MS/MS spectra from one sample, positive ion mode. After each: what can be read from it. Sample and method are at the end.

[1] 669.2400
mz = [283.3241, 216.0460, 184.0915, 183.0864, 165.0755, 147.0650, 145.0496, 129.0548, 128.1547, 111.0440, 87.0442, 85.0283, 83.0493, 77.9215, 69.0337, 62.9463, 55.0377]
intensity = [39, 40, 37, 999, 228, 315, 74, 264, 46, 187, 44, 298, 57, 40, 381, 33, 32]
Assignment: Ranked ion formulas (unconfirmed): C31H41O16+ (78% of fragment height). Top candidate: [M+H]+ of C31H40O16. If C31H41O16+: fragment formulas: 183.0864 C6H15O6+, 165.0755 C6H13O5+, 147.0650 C6H11O4+, 145.0496 C6H9O4+, 129.0548 C6H9O3+, 111.0440 C6H7O2+, 87.0442 C4H7O2+, 85.0283 C4H5O2+, 83.0493 C5H7O+, 69.0337 C4H5O+. RT 0.5 min.

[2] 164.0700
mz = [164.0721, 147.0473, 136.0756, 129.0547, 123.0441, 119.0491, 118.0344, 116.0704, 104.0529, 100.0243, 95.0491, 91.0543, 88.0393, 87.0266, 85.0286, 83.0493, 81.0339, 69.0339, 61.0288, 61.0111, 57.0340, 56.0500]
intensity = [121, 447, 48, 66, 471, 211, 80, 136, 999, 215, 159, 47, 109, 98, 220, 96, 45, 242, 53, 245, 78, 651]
assignment = ["precursor", "", "C8H10NO+ (CO lost)", "", "C7H7O2+ (C2H3N lost)", "C8H7O+ (CH3NO lost)", "", "", "", "", "C6H7O+ (C3H3NO lost)", "C7H7+ (C2H3NO2 lost)", "C3H6NO2+ (C6H4 lost)", "", "C4H5O2+ (C5H5N lost)", "C5H7O+ (C4H3NO lost)", "C5H5O+ (C4H5NO lost)", "C4H5O+ (C5H5NO lost)", "C2H5O2+ (C7H5N lost)", "", "C3H5O+ (C6H5NO lost)", "C3H6N+ (C6H4O2 lost)"]
Assignment: Tentative composition C9H10NO2+. A better scan would help confirm this. RT 0.5 min.

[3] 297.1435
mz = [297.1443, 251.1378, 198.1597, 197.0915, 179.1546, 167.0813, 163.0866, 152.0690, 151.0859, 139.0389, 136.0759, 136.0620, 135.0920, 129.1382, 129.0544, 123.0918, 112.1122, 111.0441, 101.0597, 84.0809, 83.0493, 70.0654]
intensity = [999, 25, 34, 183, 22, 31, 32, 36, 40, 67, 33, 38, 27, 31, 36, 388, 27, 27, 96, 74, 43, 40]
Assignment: Losses from the precursor: C6H10O4 to 151.0859. Low-mass fragments fit 139.0389 C7H7O3+, 136.0759 C8H10NO+, 136.0620 C5H6N5+, 135.0920 C8H11N2+, 129.1382 C7H17N2+, 129.0544 C6H9O3+, 123.0918 C7H11N2+, 112.1122 C7H14N+, 111.0441 C6H7O2+, 101.0597 C5H9O2+, 84.0809 C5H10N+, 83.0493 C5H7O+, 70.0654 C4H8N+. Commonly read as 84.0809 (lysine or pipecolate immonium), though other structures fit. Ranked ion formulas (unconfirmed): C14H21N2O5+ (80% of fragment height). RT 0.5 min.

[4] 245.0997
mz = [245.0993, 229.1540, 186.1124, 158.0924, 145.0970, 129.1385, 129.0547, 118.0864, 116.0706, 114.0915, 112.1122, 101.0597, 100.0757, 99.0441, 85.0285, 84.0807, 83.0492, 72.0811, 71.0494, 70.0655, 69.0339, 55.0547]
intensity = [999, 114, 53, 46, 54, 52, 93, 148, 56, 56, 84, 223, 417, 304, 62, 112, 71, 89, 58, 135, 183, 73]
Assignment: Low-mass fragments fit 116.0706 C5H10NO2+, 114.0915 C6H12NO+, 101.0597 C5H9O2+, 100.0757 C5H10NO+, 84.0807 C5H10N+, 83.0492 C5H7O+, 72.0811 C4H10N+, 71.0494 C4H7O+, 70.0655 C4H8N+, 69.0339 C4H5O+, 55.0547 C4H7+. Commonly read as 84.0807 (lysine or pipecolate immonium), 70.0655 (proline immonium), though other structures fit. RT 0.5 min.

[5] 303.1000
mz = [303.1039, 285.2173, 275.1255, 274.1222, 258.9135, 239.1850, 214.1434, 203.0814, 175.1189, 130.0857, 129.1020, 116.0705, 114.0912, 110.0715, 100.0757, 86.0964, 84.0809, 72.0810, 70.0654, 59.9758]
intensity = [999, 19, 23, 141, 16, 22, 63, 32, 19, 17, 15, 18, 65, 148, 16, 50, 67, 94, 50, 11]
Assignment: Low-mass fragments fit 116.0705 C5H10NO2+, 114.0912 C6H12NO+, 110.0715 C5H8N3+, 100.0757 C5H10NO+, 86.0964 C5H12N+, 84.0809 C5H10N+, 72.0810 C4H10N+, 70.0654 C4H8N+. Commonly read as 110.0715 (histidine immonium), 86.0964 (leucine or isoleucine immonium), 84.0809 (lysine or pipecolate immonium), though other structures fit. RT 0.5 min.

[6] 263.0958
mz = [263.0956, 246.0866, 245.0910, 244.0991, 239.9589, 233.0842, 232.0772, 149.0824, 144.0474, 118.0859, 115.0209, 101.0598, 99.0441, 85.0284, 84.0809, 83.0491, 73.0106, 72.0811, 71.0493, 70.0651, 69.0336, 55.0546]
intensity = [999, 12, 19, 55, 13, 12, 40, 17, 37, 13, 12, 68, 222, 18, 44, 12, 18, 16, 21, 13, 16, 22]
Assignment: Tentative composition C12H15N4OS+. RT 0.5 min.

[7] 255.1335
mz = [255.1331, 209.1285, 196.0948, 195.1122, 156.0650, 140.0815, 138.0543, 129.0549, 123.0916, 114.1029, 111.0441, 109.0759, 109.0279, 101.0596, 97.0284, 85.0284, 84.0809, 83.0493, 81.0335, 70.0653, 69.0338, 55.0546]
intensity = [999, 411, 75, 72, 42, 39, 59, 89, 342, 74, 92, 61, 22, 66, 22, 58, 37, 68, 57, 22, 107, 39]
assignment = ["precursor", "C11H17N2O2+ (CH2O2 lost)", "", "C10H15N2O2+ (C2H4O2 lost)", "C7H10NO3+ (C5H9NO lost)", "", "C7H8NO2+ (C5H11NO2 lost)", "C6H9O3+ (C6H10N2O lost)", "C7H11N2+ (C5H8O4 lost)", "", "C6H7O2+ (C6H12N2O2 lost)", "C6H9N2+ (C6H10O4 lost)", "C6H5O2+ (C6H14N2O2 lost)", "C5H9O2+ (C7H10N2O2 lost)", "C5H5O2+ (C7H14N2O2 lost)", "C4H5O2+ (C8H14N2O2 lost)", "C5H10N+ (C7H9NO4 lost)", "C5H7O+ (C7H12N2O3 lost)", "C5H5O+ (C7H14N2O3 lost)", "C4H8N+ (C8H11NO4 lost)", "C4H5O+ (C8H14N2O3 lost)", "C4H7+"]
Assignment: Tentatively CC(C)C(NC(=O)CNCc1ccco1)C(=O)O or a related isomer (C12H18N2O4, [M+H]+). RT 0.5 min.
Ranked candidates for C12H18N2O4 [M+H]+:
CC(C)C(NC(=O)CNCc1ccco1)C(=O)O: 0.23
CC(=O)NCCCC(NCc1ccco1)C(=O)O (in silico): 0.04
not listed: 0.73

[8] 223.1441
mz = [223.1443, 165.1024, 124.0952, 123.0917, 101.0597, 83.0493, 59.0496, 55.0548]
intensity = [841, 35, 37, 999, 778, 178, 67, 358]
assignment = ["precursor", "", "", "C7H11N2+ (C5H8O2 lost)", "C5H9O2+ (C7H10N2 lost)", "C5H7O+ (C7H12N2O lost)", "C3H7O+ (C9H12N2O lost)", "C4H7+ (C8H12N2O2 lost)"]
Assignment: Tentative composition C12H19N2O2+. RT 0.5 min.

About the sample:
Organism or sample type: Rattus norvegicus
Acquired on: Q Exactive
Preparation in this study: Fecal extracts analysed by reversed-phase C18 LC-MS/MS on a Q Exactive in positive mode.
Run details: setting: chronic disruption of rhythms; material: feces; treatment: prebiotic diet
Dataset: ONR Primary - Rat - fecal
